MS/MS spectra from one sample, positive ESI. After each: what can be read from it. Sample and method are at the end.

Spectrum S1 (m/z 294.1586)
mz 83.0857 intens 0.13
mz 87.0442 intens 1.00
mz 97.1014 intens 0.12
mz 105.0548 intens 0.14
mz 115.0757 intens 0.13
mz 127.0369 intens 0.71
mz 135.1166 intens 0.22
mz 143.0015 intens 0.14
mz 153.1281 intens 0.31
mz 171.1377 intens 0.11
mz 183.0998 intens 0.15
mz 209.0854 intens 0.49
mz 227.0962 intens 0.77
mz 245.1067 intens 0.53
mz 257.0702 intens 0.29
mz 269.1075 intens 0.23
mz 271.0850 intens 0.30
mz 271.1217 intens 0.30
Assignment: Reads as metal adduct ion. Observed at 18.3 min.

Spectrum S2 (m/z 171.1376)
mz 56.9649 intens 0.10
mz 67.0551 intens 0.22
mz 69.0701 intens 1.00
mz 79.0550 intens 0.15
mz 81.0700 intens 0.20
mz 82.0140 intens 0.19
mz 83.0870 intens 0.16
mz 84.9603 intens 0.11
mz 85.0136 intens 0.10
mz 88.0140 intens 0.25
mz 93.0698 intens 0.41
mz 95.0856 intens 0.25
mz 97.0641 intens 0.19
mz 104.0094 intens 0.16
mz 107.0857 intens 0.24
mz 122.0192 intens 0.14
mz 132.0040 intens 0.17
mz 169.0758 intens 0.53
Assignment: Ion formula C10H19O2+; adduct and structure open. A better scan would help confirm this. Observed at 18.4 min.
Chance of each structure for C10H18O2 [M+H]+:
0.09 delta-Decalactone, CCCCCC1CCCC(=O)O1
0.03 C=CC1(C)CCC(C(C)(C)O)O1
0.03 3-pentyloxan-2-one, CCCCCC1CCCOC1=O
0.85 something else
Fragment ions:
67.0551 = C5H7+
69.0701 = C5H9+
79.0550 = C6H7+ (C4H12O2 lost)
81.0700 = C6H9+ (C4H10O2 lost)
93.0698 = C7H9+ (C3H10O2 lost)
95.0856 = C7H11+ (C3H8O2 lost)
97.0641 = C6H9O+ (C4H10O lost)
107.0857 = C8H11+ (C2H8O2 lost)

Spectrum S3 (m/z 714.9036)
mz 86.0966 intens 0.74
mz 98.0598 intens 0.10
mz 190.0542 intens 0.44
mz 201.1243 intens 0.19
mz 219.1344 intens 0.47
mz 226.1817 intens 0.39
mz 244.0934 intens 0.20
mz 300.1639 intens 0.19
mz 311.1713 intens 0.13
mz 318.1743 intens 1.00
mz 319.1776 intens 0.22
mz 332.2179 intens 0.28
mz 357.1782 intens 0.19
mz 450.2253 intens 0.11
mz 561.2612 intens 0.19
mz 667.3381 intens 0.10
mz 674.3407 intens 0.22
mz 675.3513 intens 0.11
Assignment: By mass alone: 86.0966 C5H12N+. Observed at 18.1 min.

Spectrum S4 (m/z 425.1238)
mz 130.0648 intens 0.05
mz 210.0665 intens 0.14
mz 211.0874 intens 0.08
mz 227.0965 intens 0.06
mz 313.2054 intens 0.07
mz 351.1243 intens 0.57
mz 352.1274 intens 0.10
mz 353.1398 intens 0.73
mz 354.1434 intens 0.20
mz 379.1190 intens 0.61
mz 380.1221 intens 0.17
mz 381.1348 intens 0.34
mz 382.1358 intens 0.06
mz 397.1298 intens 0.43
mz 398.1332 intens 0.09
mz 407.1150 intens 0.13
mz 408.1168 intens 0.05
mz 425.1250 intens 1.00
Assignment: Ion C24H17N4O4+, likely [M+H]+ of C24H16N4O4; structure open. Observed at 18.5 min.
Fragment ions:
130.0648 = C9H8N+
210.0665 = C12H8N3O+
211.0874 = C13H11N2O+
351.1243 = C22H15N4O+ (C2H2O3 lost)
353.1398 = C22H17N4O+ (C2O3 lost)
379.1190 = C23H15N4O2+ (CH2O2 lost)
381.1348 = C23H17N4O2+ (CO2 lost)
397.1298 = C23H17N4O3+ (CO lost)
407.1150 = C24H15N4O3+ (H2O lost)
425.1250 = C24H17N4O4+ (precursor)

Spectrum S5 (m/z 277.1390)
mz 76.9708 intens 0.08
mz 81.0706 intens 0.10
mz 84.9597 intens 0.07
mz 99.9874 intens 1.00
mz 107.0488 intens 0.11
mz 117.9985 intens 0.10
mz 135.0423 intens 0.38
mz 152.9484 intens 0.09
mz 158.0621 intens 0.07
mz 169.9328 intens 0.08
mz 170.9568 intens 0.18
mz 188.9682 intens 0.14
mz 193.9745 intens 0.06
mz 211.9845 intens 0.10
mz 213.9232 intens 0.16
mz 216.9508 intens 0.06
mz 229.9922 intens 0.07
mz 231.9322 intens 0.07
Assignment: By mass alone: 81.0706 C6H9+. Observed at 19.7 min.

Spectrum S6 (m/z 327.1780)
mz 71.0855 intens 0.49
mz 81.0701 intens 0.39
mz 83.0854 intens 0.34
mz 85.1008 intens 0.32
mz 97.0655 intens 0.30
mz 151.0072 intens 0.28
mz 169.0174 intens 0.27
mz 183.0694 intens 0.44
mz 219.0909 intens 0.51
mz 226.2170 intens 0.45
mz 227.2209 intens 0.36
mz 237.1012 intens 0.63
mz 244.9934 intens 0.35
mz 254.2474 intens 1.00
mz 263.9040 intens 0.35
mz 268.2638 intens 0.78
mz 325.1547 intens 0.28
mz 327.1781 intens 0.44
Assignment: By mass alone: 97.0655 C6H9O+, 85.1008 C6H13+, 83.0854 C6H11+, 81.0701 C6H9+, 71.0855 C5H11+. Observed at 18.1 min.

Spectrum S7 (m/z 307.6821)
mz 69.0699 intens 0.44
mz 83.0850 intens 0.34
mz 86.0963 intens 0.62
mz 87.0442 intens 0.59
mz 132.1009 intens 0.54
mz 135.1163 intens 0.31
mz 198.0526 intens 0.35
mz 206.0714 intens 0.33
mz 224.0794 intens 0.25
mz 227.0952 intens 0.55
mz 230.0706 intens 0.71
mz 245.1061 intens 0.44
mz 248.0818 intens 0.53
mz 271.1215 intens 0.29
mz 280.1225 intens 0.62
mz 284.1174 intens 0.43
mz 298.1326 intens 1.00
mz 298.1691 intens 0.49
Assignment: By mass alone: 87.0442 C4H7O2+, 86.0963 C5H12N+, 83.0850 C6H11+, 69.0699 C5H9+. Observed at 18.3 min.

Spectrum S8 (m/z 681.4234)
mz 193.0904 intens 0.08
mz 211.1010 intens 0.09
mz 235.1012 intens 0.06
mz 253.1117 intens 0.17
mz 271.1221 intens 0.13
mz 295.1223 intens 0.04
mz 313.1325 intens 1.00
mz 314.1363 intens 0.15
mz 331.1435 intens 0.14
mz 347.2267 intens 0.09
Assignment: Tentative formulas, best first: C34H67O9P2+ (100% of fragment height). Observed at 18.7 min.

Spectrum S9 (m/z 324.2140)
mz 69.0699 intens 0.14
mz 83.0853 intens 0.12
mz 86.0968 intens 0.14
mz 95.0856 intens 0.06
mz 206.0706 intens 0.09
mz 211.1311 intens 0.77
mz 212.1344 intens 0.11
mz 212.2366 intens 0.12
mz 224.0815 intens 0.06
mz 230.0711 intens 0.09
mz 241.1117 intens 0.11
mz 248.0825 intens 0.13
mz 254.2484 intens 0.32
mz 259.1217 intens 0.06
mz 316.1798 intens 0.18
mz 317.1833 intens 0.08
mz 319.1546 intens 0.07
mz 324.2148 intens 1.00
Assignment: Ion C16H31NNaO4+, likely [M+Na]+ of C16H31NO4; structure open. Observed at 18.3 min.

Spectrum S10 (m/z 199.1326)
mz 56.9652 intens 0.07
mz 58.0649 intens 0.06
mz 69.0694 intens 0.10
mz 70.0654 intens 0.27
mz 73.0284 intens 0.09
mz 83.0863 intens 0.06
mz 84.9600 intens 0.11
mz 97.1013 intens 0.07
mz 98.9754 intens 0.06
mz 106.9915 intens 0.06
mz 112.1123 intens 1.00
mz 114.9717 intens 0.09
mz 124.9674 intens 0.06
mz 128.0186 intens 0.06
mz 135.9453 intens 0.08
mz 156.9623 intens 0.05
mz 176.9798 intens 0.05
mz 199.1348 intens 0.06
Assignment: By mass alone: 97.1013 C7H13+, 83.0863 C6H11+, 73.0284 C3H5O2+, 69.0694 C5H9+. Observed at 19.4 min.

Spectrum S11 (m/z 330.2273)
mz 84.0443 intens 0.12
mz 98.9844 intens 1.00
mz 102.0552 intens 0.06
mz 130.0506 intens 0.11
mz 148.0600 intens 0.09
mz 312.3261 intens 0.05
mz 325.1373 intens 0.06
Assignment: Tentative composition C17H32NO5+. Much of the strong signal is not assigned to this ion. Observed at 19.6 min.

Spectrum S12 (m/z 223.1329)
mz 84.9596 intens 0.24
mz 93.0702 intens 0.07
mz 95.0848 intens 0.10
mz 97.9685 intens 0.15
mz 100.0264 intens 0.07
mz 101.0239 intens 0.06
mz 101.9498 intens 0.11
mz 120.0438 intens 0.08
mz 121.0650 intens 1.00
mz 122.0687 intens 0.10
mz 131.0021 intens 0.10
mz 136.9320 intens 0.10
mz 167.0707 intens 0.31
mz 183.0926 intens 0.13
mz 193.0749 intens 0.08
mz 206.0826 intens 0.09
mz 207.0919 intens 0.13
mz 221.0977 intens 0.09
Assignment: Ion C13H19O3+, likely [M+H]+ of C13H18O3; structure open. Observed at 19.7 min.
Chance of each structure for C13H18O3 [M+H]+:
0.08 butyl 2-(4-methoxyphenyl)acetate, CCCCOC(=O)Cc1ccc(OC)cc1
0.04 2-methylpropyl 2-(4-methoxyphenyl)acetate, COc1ccc(CC(=O)OCC(C)C)cc1
0.88 something else
Fragment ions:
93.0702 = C7H9+
95.0848 = C7H11+
101.0239 = C4H5O3+
121.0650 = C8H9O+
167.0707 = C9H11O3+ (C4H8 lost)

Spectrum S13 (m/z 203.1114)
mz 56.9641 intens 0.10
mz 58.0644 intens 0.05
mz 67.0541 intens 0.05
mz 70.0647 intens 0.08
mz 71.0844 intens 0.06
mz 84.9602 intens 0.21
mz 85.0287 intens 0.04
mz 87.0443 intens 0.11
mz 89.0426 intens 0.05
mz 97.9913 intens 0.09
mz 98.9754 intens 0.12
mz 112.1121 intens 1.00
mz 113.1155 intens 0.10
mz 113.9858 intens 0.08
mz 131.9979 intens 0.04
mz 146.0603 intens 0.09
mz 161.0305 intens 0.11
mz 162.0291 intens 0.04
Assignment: By mass alone: 87.0443 C4H7O2+, 70.0647 C4H8N+. Observed at 19.1 min.

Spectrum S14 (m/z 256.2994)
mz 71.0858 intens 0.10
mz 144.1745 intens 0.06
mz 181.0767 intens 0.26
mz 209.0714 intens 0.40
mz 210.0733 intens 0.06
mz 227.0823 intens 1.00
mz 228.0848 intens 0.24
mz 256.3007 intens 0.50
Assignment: Tentative composition C17H38N+. Much of the strong signal is not assigned to this ion. Observed at 18.0 min.

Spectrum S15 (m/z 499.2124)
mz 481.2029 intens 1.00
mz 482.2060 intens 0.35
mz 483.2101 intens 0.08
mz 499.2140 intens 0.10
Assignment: Tentative composition C32H27N4O2+. Observed at 18.6 min.
Fragment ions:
481.2029 = C32H25N4O+ (H2O lost)
499.2140 = C32H27N4O2+ (precursor)

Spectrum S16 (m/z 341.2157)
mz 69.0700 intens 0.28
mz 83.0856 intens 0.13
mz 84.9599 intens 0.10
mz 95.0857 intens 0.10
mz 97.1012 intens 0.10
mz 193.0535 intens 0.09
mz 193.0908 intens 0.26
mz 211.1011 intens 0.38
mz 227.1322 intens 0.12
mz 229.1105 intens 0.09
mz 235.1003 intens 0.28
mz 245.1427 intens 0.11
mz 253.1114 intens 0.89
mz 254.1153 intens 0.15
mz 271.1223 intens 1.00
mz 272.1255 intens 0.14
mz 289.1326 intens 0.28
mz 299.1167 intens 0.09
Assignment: Reads as metal adduct ion. Observed at 18.7 min.

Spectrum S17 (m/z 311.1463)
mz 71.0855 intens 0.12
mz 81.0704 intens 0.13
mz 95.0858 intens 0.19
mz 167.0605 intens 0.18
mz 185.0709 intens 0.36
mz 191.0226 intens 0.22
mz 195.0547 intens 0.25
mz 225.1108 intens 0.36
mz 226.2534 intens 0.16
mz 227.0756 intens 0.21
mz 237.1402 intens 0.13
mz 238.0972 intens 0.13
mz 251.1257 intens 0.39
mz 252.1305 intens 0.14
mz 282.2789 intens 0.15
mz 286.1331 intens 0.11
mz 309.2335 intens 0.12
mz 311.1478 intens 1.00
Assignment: Tentative composition C14H24NaO6+. Observed at 18.8 min.

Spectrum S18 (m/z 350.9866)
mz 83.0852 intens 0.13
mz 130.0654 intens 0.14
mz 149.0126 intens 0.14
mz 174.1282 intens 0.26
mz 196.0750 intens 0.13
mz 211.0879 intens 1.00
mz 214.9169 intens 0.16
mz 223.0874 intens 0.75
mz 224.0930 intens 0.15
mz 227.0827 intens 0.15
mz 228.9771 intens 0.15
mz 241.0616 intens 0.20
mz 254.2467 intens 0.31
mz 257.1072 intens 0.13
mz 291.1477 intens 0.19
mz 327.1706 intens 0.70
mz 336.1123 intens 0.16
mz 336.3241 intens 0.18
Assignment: By mass alone: 130.0654 C9H8N+, 83.0852 C6H11+. Observed at 19.6 min.

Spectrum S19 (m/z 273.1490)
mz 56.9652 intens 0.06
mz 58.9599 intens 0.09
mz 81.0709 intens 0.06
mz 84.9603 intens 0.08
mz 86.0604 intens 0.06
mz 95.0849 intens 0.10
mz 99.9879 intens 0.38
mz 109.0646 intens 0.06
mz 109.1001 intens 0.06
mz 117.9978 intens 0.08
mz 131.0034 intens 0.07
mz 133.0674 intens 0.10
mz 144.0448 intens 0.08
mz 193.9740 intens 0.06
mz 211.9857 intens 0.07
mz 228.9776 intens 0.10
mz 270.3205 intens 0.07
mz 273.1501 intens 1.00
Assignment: By mass alone: 95.0849 C7H11+, 86.0604 C4H8NO+. Observed at 19.5 min.

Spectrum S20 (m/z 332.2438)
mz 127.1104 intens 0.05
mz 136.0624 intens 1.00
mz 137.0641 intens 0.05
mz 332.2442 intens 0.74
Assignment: Tentative composition C18H30N5O+. Observed at 17.9 min.
Fragment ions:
136.0624 = C5H6N5+
332.2442 = C18H30N5O+ (precursor)

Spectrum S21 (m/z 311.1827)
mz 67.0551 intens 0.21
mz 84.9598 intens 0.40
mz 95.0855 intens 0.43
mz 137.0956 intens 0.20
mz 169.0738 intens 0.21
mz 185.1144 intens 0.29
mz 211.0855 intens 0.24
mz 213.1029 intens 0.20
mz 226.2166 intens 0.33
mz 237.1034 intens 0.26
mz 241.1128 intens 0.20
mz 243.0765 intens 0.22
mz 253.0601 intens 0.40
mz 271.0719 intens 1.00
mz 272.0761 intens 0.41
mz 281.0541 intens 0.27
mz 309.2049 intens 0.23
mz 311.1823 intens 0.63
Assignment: By mass alone: 95.0855 C7H11+, 67.0551 C5H7+. Observed at 19.7 min.

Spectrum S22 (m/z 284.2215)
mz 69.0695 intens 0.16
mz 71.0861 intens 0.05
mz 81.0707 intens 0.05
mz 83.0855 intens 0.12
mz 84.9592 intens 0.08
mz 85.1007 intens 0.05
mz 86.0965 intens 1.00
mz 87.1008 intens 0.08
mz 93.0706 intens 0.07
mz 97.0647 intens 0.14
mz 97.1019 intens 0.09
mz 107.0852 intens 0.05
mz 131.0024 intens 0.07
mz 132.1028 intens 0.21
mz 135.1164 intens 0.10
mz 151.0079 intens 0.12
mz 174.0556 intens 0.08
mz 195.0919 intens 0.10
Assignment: Ion formula C16H30NO3+; adduct and structure open. Likely class: Carboxylic acids and derivatives. A better scan would help confirm this. Observed at 18.3 min.
Fragment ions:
69.0695 = C5H9+
71.0861 = C5H11+
81.0707 = C6H9+
83.0855 = C6H11+
85.1007 = C6H13+
86.0965 = C5H12N+
93.0706 = C7H9+
97.0647 = C6H9O+
97.1019 = C7H13+
107.0852 = C8H11+
132.1028 = C6H14NO2+
135.1164 = C10H15+

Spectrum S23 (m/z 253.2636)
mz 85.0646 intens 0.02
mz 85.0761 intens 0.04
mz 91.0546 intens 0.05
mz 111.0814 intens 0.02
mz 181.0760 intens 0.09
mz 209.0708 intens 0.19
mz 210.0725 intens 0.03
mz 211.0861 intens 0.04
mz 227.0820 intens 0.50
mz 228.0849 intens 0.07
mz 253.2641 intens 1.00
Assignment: By mass alone: 85.0761 C4H9N2+. Observed at 18.5 min.

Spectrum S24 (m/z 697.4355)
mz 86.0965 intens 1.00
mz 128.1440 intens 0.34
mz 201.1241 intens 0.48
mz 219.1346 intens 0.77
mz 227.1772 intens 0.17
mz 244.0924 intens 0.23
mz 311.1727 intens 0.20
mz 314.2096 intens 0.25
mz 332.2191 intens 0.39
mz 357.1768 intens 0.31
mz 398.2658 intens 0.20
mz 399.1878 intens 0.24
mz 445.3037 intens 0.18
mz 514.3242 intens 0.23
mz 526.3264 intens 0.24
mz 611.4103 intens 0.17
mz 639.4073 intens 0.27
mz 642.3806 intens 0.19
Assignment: By mass alone: 128.1440 C8H18N+, 86.0965 C5H12N+. Observed at 19.5 min.

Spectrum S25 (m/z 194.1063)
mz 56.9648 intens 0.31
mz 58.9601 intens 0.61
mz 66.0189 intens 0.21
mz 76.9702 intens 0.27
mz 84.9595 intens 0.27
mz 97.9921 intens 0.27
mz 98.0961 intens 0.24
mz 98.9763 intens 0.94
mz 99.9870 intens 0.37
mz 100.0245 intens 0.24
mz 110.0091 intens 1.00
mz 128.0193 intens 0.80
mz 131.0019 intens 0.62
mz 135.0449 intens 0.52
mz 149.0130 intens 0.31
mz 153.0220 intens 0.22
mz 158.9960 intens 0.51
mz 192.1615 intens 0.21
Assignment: By mass alone: 98.0961 C6H12N+. Observed at 19.1 min.

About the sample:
Organism: Pseudomonas fluorescens
Acquired on: maXis
Preparation in this study: Cultures grown in DMBgly, KsB, MM9 or R4 media; extracts analysed by LC-MS/MS on a maXis qTOF.
Medium: DMBgly
Strain: Pf0-1 LK194 Gac+
Title: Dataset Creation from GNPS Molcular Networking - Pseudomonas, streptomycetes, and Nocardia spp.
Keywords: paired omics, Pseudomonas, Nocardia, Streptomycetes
